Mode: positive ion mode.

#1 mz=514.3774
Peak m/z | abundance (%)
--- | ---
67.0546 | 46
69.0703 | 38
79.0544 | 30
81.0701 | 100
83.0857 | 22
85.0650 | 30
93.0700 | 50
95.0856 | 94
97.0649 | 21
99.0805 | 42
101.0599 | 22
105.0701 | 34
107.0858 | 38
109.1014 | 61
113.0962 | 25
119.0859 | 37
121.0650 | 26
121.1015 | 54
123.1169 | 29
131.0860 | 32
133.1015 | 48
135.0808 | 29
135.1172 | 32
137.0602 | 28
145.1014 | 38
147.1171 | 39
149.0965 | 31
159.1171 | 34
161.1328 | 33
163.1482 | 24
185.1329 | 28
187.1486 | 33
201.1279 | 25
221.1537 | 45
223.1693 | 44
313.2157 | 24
Low-mass fragments fit 163.1482 C12H19+, 161.1328 C12H17+, 159.1171 C12H15+, 149.0965 C10H13O+, 147.1171 C11H15+, 145.1014 C11H13+, 137.0602 C8H9O2+, 135.1172 C10H15+, 135.0808 C9H11O+, 133.1015 C10H13+, 131.0860 C10H11+, 123.1169 C9H15+, 121.1015 C9H13+, 121.0650 C8H9O+, 119.0859 C9H11+, 113.0962 C7H13O+, 109.1014 C8H13+, 107.0858 C8H11+, 105.0701 C8H9+, 101.0599 C5H9O2+, 99.0805 C6H11O+, 97.0649 C6H9O+, 95.0856 C7H11+, 93.0700 C7H9+, 85.0650 C5H9O+, 83.0857 C6H11+, 81.0701 C6H9+, 79.0544 C6H7+, 69.0703 C5H9+, 67.0546 C5H7+. RT = 280 s

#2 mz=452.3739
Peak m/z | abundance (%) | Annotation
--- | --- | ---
55.0548 | 11 | C4H7+
69.0703 | 18 | C5H9+
81.0701 | 33 | C6H9+
83.0857 | 12 | C6H11+
93.0701 | 23 | C7H9+
95.0856 | 33 | C7H11+
99.0806 | 14 | C6H11O+
107.0857 | 15 | C8H11+
109.1014 | 25 | C8H13+
119.0858 | 21 | C9H11+
121.1015 | 18 | C9H13+
133.1016 | 16 | C10H13+
135.1170 | 14 | C10H15+
137.0601 | 12 | C8H9O2+
145.1015 | 39 | C11H13+
147.1172 | 14 | C11H15+
149.1327 | 10 | C11H17+
151.0757 | 25 | C9H11O2+
159.1172 | 18 | C12H15+
161.1324 | 11 | C12H17+
169.1015 | 27 | C13H13+
173.1331 | 11 | C13H17+
177.0912 | 16 | C11H13O2+
191.1071 | 43 | C12H15O2+
197.1331 | 13 | C15H17+
213.1644 | 16 | C16H21+
225.1642 | 12 | C17H21+
251.1796 | 51 | 
255.2112 | 11 | 
299.2370 | 21 | 
363.3045 | 13 | C27H39+ (H11NO4 lost)
381.3152 | 100 | C27H41O+ (H9NO3 lost)
382.3192 | 32 | 
399.3262 | 55 | C27H43O2+ (2 H2O + NH3 lost)
400.3290 | 20 | 
417.3370 | 31 | C27H45O3+ (H2O + NH3 lost)
Likely formula C27H46O4 ([M+NH4]+, ion C27H50NO4+). Class: Steroids and steroid derivatives. (p = 0.87). RT = 292 s.
Ranked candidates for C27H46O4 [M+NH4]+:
  CC(CO)CCCC(C)C1CCC2C3C(O)C=C4CC(O)CCC4(C)C3CC(O)C12C: 8%
  5-Cholestene-3beta,7alpha,12alpha,25-tetrol, CC(CCCC(C)(C)O)C1CCC2C3C(O)C=C4CC(O)CCC4(C)C3CC(O)C12C: 5%
  something else: 87%

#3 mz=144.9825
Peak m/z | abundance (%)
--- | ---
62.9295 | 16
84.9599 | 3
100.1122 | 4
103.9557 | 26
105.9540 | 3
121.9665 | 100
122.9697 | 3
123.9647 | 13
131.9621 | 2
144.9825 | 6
Reads as inorganic or metal-containing ion. (p = 0.80). RT = 295 s

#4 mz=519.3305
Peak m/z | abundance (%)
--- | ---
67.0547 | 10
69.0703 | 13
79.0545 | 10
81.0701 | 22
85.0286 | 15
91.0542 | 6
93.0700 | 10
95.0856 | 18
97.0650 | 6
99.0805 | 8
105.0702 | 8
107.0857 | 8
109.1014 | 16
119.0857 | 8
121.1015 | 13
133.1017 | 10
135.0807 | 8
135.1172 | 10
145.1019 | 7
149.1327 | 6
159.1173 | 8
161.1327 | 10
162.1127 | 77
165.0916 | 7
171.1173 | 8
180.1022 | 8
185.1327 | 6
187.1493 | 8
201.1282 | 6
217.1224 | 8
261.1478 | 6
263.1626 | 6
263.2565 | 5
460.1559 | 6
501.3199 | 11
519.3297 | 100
Losses from the precursor: H2O to 501.3199. Low-mass fragments fit 171.1173 C13H15+, 165.0916 C10H13O2+, 162.1127 C7H16NO3+, 161.1327 C12H17+, 159.1173 C12H15+, 149.1327 C11H17+, 145.1019 C11H13+, 135.1172 C10H15+, 135.0807 C9H11O+, 133.1017 C10H13+, 121.1015 C9H13+, 119.0857 C9H11+, 109.1014 C8H13+, 107.0857 C8H11+, 105.0702 C8H9+, 99.0805 C6H11O+, 97.0650 C6H9O+, 95.0856 C7H11+, 93.0700 C7H9+, 91.0542 C7H7+, 85.0286 C4H5O2+, 81.0701 C6H9+, 79.0545 C6H7+, 69.0703 C5H9+, 67.0547 C5H7+. RT = 273 s

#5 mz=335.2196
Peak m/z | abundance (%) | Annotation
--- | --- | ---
55.0547 | 3 | C4H7+
57.0339 | 3 | C3H5O+
67.0546 | 4 | C5H7+
69.0703 | 3 | C5H9+
71.0493 | 3 | C4H7O+
81.0700 | 5 | C6H9+
91.8906 | 4 | 
95.0856 | 7 | C7H11+
96.0291 | 3 | 
107.0857 | 3 | C8H11+
109.1013 | 7 | C8H13+
125.0965 | 3 | C8H13O+
127.8950 | 3 | 
129.9217 | 2 | 
135.1173 | 4 | C10H15+
147.1172 | 4 | C11H15+
281.1935 | 5 | 
310.8965 | 3 | 
335.2197 | 100 | C18H32NaO4+ precursor
Best ion formula, uncertain: C18H32NaO4+. This scan alone may not settle the call. (p = 0.69). RT = 297 s

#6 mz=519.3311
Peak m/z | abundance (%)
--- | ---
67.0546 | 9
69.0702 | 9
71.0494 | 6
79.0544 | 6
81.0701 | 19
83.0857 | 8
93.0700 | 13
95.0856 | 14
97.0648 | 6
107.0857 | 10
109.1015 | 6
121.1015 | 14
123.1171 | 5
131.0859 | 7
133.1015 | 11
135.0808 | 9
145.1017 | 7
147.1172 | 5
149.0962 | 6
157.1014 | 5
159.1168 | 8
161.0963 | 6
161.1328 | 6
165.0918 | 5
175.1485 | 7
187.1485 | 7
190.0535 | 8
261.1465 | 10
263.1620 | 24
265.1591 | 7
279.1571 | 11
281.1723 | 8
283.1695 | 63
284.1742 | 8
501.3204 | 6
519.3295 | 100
Low-mass fragments fit 165.0918 C10H13O2+, 161.1328 C12H17+, 159.1168 C12H15+, 157.1014 C12H13+, 149.0962 C10H13O+, 147.1172 C11H15+, 145.1017 C11H13+, 135.0808 C9H11O+, 133.1015 C10H13+, 131.0859 C10H11+, 123.1171 C9H15+, 121.1015 C9H13+, 109.1015 C8H13+, 107.0857 C8H11+, 97.0648 C6H9O+, 95.0856 C7H11+, 93.0700 C7H9+, 83.0857 C6H11+, 81.0701 C6H9+, 79.0544 C6H7+, 71.0494 C4H7O+, 69.0702 C5H9+, 67.0546 C5H7+. RT = 284 s

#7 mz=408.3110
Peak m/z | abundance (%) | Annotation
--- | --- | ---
81.0700 | 3 | 
93.0699 | 3 | 
95.0855 | 3 | 
107.0856 | 5 | C8H11+
109.1013 | 3 | 
119.0857 | 3 | 
121.1014 | 5 | C9H13+
133.1015 | 4 | 
135.1171 | 4 | C10H15+
145.1014 | 4 | 
147.1171 | 4 | C11H15+
157.1013 | 3 | 
159.1169 | 6 | C12H15+
161.1325 | 4 | 
185.1327 | 3 | 
199.1485 | 3 | 
211.1483 | 3 | 
213.1640 | 9 | C16H21+
223.1482 | 3 | 
227.1431 | 3 | 
227.1795 | 5 | 
229.1587 | 4 | 
241.1588 | 4 | 
241.1950 | 3 | 
247.1693 | 3 | 
267.2106 | 3 | 
285.2213 | 5 | 
313.2162 | 3 | 
319.2420 | 10 | C24H31+ (H11NO4 lost)
337.2527 | 45 | C24H33O+ (H9NO3 lost)
338.2560 | 12 | 
355.2632 | 100 | C24H35O2+ (2 H2O + NH3 lost)
356.2666 | 29 | 
373.2737 | 36 | C24H37O3+ (H2O + NH3 lost)
374.2770 | 10 | 
408.3109 | 6 | C24H42NO4+ precursor
Tentatively 7alpha-hydroxy-3-oxo-5beta-cholan-24-oate, CC(CCC(=O)O)C1CCC2C3C(O)CC4CC(=O)CCC4(C)C3CCC12C or a related isomer (C24H38O4, [M+NH4]+). Class: Steroids and steroid derivatives. (p = 0.68). RT = 300 s.
Ranked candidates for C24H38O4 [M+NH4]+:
  Apocholic acid, CC(CCC(=O)O)C1CCC2=C3CCC4CC(O)CCC4(C)C3CC(O)C21C: 30%
  7alpha-hydroxy-3-oxo-5beta-cholan-24-oate, CC(CCC(=O)O)C1CCC2C3C(O)CC4CC(=O)CCC4(C)C3CCC12C: 12%
  something else: 58%

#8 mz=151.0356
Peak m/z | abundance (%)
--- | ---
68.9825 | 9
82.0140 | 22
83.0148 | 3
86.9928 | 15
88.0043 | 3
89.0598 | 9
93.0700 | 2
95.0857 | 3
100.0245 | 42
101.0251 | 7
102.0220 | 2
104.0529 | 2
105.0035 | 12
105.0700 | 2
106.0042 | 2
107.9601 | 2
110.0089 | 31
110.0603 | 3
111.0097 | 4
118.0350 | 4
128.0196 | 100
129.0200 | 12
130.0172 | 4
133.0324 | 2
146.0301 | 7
Likely magnesium adduct ion: MgC5H7N2O2+. (p = 0.79). RT = 296 s

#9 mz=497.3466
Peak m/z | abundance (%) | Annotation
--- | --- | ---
55.0548 | 28 | C4H7+
67.0546 | 47 | C5H7+
69.0703 | 33 | C5H9+
79.0545 | 24 | C6H7+
81.0701 | 90 | C6H9+
83.0857 | 31 | C6H11+
85.0650 | 25 | C5H9O+
93.0700 | 46 | C7H9+
95.0856 | 100 | C7H11+
99.0806 | 44 | C6H11O+
101.0600 | 23 | C5H9O2+
105.0700 | 22 | C8H9+
107.0857 | 37 | C8H11+
109.1014 | 52 | C8H13+
111.0443 | 29 | C6H7O2+
113.0962 | 27 | C7H13O+
119.0858 | 31 | C9H11+
121.1014 | 53 | C9H13+
131.0860 | 22 | C10H11+
133.1016 | 38 | C10H13+
134.0968 | 26 | 
135.0806 | 23 | C9H11O+
135.1173 | 33 | C10H15+
145.1012 | 24 | C11H13+
147.1173 | 24 | C11H15+
159.1173 | 30 | C12H15+
161.1324 | 26 | C12H17+
165.0914 | 64 | C10H13O2+
166.0946 | 39 | 
171.1172 | 21 | C13H15+
173.1327 | 20 | C13H17+
203.1434 | 22 | C14H19O+
205.1584 | 24 | C14H21O+
221.1540 | 22 | C14H21O2+
255.1491 | 20 | 
257.1651 | 22 | 
Best ion formula, uncertain: C28H49O7+. This scan alone may not settle the call. (p = 0.64). RT = 293 s

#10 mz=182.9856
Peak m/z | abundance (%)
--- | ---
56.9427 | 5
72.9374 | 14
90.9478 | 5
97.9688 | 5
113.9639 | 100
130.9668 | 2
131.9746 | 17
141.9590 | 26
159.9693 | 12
Reads as inorganic or metal-containing ion. (p = 0.80). RT = 279 s

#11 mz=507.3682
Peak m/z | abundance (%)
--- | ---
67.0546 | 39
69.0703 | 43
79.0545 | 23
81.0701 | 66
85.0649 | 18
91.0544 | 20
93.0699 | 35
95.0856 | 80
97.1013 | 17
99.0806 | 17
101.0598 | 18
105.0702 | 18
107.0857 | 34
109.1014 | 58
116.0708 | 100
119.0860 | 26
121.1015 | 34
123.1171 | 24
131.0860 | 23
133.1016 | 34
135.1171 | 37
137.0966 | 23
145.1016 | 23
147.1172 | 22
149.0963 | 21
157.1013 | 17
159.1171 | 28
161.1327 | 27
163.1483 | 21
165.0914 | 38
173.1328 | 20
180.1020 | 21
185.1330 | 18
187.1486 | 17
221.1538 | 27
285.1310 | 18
Low-mass fragments fit 173.1328 C13H17+, 165.0914 C10H13O2+, 163.1483 C12H19+, 161.1327 C12H17+, 159.1171 C12H15+, 157.1013 C12H13+, 149.0963 C10H13O+, 147.1172 C11H15+, 145.1016 C11H13+, 137.0966 C9H13O+, 135.1171 C10H15+, 133.1016 C10H13+, 131.0860 C10H11+, 123.1171 C9H15+, 121.1015 C9H13+, 119.0860 C9H11+, 116.0708 C5H10NO2+, 109.1014 C8H13+, 107.0857 C8H11+, 105.0702 C8H9+, 101.0598 C5H9O2+, 99.0806 C6H11O+, 97.1013 C7H13+, 95.0856 C7H11+, 93.0699 C7H9+, 91.0544 C7H7+, 85.0649 C5H9O+, 81.0701 C6H9+, 79.0545 C6H7+, 69.0703 C5H9+, 67.0546 C5H7+. RT = 297 s

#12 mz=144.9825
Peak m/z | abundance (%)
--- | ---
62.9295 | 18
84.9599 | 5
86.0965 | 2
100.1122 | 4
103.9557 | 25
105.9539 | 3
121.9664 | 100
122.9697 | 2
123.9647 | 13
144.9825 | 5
Reads as inorganic or metal-containing ion. (p = 0.80). RT = 284 s

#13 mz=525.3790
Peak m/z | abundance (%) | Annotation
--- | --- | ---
55.0547 | 23 | C4H7+
67.0546 | 38 | C5H7+
69.0702 | 33 | C5H9+
79.0544 | 27 | C6H7+
81.0701 | 100 | C6H9+
83.0857 | 22 | C6H11+
85.0650 | 22 | C5H9O+
93.0700 | 53 | C7H9+
95.0857 | 97 | C7H11+
97.0649 | 19 | C6H9O+
99.0806 | 35 | C6H11O+
101.0600 | 23 | C5H9O2+
105.0701 | 26 | C8H9+
107.0858 | 32 | C8H11+
109.1014 | 48 | C8H13+
111.0443 | 22 | C6H7O2+
119.0858 | 29 | C9H11+
121.1015 | 65 | C9H13+
131.0860 | 26 | C10H11+
133.1016 | 38 | C10H13+
135.0806 | 20 | C9H11O+
135.1172 | 33 | C10H15+
145.1014 | 32 | C11H13+
147.1170 | 36 | C11H15+
149.0965 | 17 | C10H13O+
159.1169 | 22 | C12H15+
161.1328 | 21 | C12H17+
163.1483 | 19 | C12H19+
165.0913 | 29 | C10H13O2+
171.1172 | 17 | C13H15+
173.1327 | 26 | C13H17+
175.1484 | 19 | C13H19+
185.1329 | 16 | C14H17+
203.1437 | 17 | C14H19O+
221.1537 | 22 | C14H21O2+
249.1856 | 24 | C16H25O2+
Best ion formula, uncertain: C30H53O7+. (p = 0.74). RT = 299 s.
Ranked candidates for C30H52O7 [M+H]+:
  Cubensic acid, CCC(C)CC(C=C(C)C(O)C(C)C=CC(O)C(C)C=CC(O)C(C)C=C(C)C(O)C(C)C(=O)O)CO: 10%
  something else: 90%

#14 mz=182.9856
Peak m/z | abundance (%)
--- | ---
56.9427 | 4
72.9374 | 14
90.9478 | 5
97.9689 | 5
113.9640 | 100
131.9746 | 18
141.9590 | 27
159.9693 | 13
Reads as inorganic or metal-containing ion. (p = 0.80). RT = 290 s

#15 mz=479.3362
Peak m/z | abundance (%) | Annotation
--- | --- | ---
60.0449 | 30 | 
67.0546 | 23 | C5H7+
69.0702 | 17 | C5H9+
74.0604 | 17 | 
79.0545 | 17 | C6H7+
81.0701 | 64 | C6H9+
84.0446 | 20 | 
85.0650 | 13 | C5H9O+
86.0602 | 25 | 
93.0701 | 26 | C7H9+
95.0857 | 40 | C7H11+
97.0285 | 20 | C5H5O2+
99.0806 | 17 | C6H11O+
105.0701 | 14 | C8H9+
107.0858 | 27 | C8H11+
109.0651 | 13 | C7H9O+
109.1014 | 36 | C8H13+
119.0858 | 22 | C9H11+
121.1015 | 24 | C9H13+
131.0859 | 15 | C10H11+
133.1016 | 20 | C10H13+
135.1172 | 15 | C10H15+
137.0601 | 30 | C8H9O2+
145.1015 | 14 | C11H13+
147.1173 | 14 | C11H15+
151.0757 | 23 | C9H11O2+
161.1329 | 13 | C12H17+
188.0922 | 14 | 
191.1071 | 14 | C12H15O2+
203.0532 | 31 | 
203.1438 | 12 | C14H19O+
206.1028 | 100 | 
324.2907 | 14 | 
342.3005 | 24 | 
444.3324 | 25 | 
462.3432 | 54 | 
Best ion formula, uncertain: C28H47O6+. This scan alone may not settle the call. (p = 0.61). RT = 272 s

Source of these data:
Organism or sample type: Homo sapiens
Instrument: Q Exactive
Study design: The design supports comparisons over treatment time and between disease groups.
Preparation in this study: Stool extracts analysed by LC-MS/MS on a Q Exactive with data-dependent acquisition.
Sample: clinical group: inflammatory bowel disease; time: week 3; material: feces
Study: Untargeted Metabolomics Samples UCSD
MassIVE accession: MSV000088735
